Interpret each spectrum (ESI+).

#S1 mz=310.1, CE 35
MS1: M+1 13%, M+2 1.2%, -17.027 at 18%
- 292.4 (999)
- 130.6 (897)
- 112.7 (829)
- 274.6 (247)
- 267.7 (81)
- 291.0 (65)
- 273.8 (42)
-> Ion formula probably C12H24NO8+. The call may need more than this one scan. Retention time: 3.1 min.

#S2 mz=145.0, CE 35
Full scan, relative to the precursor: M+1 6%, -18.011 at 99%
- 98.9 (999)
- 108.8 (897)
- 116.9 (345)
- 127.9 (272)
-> Ion formula probably C6H9O4+. The call may need more than this one scan. Retention time: 15.5 min.

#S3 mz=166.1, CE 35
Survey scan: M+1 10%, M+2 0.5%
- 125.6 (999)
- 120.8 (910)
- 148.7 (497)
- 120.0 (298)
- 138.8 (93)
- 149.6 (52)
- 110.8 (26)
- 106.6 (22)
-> Ion formula probably C9H12NO2+. The call may need more than this one scan. Retention time: 2.9 min.

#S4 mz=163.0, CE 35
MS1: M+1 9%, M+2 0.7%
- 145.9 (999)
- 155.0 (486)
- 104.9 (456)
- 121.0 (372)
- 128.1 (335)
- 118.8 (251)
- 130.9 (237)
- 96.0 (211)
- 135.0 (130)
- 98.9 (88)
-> Ion formula probably C9H7O3+. The call may need more than this one scan. Retention time: 10.5 min.

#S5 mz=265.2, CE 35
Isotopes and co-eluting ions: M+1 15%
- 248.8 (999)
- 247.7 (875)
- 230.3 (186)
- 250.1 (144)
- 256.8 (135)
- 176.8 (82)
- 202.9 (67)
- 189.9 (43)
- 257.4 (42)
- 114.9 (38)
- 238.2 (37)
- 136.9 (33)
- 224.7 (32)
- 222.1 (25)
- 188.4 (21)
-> Ion formula probably C14H21N2O3+. The call may need more than this one scan. Retention time: 9.8 min.

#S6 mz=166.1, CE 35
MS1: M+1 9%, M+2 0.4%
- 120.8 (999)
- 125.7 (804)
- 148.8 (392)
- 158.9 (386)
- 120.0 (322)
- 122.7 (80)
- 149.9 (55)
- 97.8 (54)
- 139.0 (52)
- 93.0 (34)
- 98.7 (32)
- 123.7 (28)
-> Ion formula probably C9H12NO2+. The call may need more than this one scan. Retention time: 2.8 min.

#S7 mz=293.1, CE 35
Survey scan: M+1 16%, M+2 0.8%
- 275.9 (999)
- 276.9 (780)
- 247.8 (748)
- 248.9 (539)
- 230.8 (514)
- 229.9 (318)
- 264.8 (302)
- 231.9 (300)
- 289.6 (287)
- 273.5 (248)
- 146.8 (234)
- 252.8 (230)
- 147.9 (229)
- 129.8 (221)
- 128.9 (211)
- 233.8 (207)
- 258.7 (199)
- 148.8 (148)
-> Ion formula probably C13H22N2NaO4+. The call may need more than this one scan. Retention time: 9.3 min.

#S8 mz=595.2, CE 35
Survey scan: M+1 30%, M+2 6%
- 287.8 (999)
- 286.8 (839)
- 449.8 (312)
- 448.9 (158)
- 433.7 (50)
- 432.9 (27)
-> Ion formula probably C27H31O15+. The call may need more than this one scan. Retention time: 19.4 min.

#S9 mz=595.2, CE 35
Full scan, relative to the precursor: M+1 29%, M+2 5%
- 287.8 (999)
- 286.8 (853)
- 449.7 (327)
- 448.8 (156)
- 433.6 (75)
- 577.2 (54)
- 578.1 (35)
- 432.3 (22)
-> Ion formula probably C27H31O15+. The call may need more than this one scan. Retention time: 19.5 min.

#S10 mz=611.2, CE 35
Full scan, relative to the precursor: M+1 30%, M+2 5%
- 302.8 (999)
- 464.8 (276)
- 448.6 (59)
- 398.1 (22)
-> Ion formula probably C27H31O16+. The call may need more than this one scan. Retention time: 17.9 min.

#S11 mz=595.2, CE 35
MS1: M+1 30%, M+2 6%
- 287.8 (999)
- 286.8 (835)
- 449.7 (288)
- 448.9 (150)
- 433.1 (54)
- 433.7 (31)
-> Ion formula probably C27H31O15+. The call may need more than this one scan. Retention time: 19.5 min.

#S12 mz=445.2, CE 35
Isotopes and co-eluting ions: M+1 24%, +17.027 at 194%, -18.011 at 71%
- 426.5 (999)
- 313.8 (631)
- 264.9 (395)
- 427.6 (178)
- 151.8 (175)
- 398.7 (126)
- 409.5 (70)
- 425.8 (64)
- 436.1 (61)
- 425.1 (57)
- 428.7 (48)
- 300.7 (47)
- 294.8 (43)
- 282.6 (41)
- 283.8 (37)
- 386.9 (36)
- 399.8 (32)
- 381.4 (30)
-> Ion formula probably C21H33O10+. The call may need more than this one scan. Retention time: 9.0 min.

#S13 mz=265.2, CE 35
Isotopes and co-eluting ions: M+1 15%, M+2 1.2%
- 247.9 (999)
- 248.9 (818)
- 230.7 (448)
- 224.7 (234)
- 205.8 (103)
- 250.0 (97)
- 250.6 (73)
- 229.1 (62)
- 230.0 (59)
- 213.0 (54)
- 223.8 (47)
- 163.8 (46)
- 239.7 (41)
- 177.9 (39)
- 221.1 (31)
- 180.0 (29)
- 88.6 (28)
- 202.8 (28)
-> Ion formula probably C14H21N2O3+. The call may need more than this one scan. Retention time: 9.7 min.

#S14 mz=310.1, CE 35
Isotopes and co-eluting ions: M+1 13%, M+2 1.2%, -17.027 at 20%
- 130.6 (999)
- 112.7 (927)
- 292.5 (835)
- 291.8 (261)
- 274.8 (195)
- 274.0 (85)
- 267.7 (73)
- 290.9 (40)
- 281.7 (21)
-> Ion formula probably C12H24NO8+. The call may need more than this one scan. Retention time: 3.3 min.

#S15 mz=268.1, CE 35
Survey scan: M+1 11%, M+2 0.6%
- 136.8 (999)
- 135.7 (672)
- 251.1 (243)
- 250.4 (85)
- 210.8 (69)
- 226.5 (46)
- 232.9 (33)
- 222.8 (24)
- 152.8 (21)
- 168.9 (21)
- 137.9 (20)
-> Ion formula probably C10H14N5O4+. The call may need more than this one scan. Retention time: 1.7 min.

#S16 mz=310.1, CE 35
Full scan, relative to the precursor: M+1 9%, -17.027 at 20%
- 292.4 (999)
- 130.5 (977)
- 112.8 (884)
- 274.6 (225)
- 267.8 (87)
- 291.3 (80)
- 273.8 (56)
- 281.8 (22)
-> Ion formula probably C12H24NO8+. The call may need more than this one scan. Retention time: 3.1 min.

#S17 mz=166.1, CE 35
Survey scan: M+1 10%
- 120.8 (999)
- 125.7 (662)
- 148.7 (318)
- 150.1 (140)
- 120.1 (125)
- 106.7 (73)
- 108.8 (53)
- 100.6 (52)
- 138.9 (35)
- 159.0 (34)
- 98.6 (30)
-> Ion formula probably C9H12NO2+. The call may need more than this one scan. Retention time: 2.7 min.

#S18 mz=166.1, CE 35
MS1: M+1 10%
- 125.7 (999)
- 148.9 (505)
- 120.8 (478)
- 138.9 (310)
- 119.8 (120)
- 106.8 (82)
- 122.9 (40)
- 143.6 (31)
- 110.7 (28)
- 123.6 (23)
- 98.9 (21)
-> Ion formula probably C9H12NO2+. The call may need more than this one scan. Retention time: 2.9 min.

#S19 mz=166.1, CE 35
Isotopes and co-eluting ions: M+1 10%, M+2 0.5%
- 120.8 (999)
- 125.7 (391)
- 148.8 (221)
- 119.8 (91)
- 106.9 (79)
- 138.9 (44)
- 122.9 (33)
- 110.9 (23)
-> Ion formula probably C9H12NO2+. The call may need more than this one scan. Retention time: 2.8 min.

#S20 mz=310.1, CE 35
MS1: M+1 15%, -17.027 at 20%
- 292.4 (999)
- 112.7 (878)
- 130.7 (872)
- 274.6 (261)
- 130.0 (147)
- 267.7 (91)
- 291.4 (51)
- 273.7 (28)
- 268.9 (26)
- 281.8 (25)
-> Ion formula probably C12H24NO8+. The call may need more than this one scan. Retention time: 3.1 min.

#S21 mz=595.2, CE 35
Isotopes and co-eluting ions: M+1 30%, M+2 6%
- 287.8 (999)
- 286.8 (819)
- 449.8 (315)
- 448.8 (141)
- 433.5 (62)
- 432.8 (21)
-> Ion formula probably C27H31O15+. The call may need more than this one scan. Retention time: 19.4 min.

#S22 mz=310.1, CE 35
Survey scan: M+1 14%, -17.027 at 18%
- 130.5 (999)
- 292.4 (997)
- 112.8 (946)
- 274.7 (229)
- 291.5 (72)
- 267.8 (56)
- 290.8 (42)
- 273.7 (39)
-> Ion formula probably C12H24NO8+. The call may need more than this one scan. Retention time: 3.2 min.

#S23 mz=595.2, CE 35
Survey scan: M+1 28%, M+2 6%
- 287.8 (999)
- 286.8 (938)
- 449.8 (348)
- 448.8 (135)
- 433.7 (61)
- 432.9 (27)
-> Ion formula probably C27H31O15+. The call may need more than this one scan. Retention time: 19.4 min.

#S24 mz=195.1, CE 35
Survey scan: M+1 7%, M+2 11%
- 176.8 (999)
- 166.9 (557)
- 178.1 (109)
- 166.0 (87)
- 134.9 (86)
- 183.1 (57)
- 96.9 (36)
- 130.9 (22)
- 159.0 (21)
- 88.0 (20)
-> Ion formula probably C8H11N4O2+. The call may need more than this one scan. Retention time: 5.2 min.

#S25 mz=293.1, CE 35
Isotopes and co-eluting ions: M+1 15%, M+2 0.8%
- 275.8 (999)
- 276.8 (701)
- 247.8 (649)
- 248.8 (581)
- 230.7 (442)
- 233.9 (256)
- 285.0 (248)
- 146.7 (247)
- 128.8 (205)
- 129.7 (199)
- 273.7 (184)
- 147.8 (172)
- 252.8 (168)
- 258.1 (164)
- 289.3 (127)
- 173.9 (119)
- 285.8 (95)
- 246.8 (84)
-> Ion formula probably C15H21N2O4+. The call may need more than this one scan. Retention time: 9.3 min.

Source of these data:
Source given for the study: Solanum lycopersicum
MS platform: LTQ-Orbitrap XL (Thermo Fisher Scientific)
Run details: dev stage: stage 2 fruit; cultivar: Micro-Tom; tissue: fruit; ecotype: Micro-Tom; organism: Solanum lycopersicum
Project: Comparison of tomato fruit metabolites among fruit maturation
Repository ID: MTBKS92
